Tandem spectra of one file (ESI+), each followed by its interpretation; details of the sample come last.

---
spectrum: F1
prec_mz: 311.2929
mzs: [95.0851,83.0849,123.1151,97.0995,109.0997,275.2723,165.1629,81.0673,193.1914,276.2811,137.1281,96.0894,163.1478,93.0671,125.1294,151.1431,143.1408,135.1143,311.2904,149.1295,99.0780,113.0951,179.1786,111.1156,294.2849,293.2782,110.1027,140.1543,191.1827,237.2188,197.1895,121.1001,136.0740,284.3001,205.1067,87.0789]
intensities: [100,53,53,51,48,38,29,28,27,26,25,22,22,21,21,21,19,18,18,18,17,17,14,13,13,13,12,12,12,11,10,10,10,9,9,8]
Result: Ion formula probably C20H39O2+. Eluted at 6.3 min.

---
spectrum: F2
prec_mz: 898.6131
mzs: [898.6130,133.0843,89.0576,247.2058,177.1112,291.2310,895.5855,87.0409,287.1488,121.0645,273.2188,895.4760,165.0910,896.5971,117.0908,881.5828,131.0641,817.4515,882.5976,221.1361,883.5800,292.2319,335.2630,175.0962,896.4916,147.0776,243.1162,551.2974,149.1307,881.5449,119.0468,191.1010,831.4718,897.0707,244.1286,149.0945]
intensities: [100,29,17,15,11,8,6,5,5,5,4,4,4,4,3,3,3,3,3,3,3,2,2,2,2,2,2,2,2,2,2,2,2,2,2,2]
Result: Likely formula C45H84O16 ([M+NH4]+, ion C45H88NO16+). Eluted at 6.3 min.

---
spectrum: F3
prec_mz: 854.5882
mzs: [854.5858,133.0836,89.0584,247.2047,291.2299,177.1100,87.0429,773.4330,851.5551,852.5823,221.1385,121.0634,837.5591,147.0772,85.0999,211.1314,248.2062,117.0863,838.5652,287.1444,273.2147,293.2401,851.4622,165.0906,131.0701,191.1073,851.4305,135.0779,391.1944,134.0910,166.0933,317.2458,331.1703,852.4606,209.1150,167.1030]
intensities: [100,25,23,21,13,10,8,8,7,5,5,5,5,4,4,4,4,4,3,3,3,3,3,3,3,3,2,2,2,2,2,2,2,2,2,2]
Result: Ion formula probably C43H84NO15+. This scan alone may not settle the call. Eluted at 6.3 min.

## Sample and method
Species: Homo sapiens
Acquired on: maXis impact HD
Study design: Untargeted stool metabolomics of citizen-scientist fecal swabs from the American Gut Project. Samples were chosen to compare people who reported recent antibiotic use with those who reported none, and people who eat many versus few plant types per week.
Material: stool (fecal swab)
Extract: 90% ethanol-water
Method: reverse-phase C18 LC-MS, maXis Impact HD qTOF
Data set: American Gut Phase 1 - Metabolomics
Tags: human, stool, fecal, metabolome
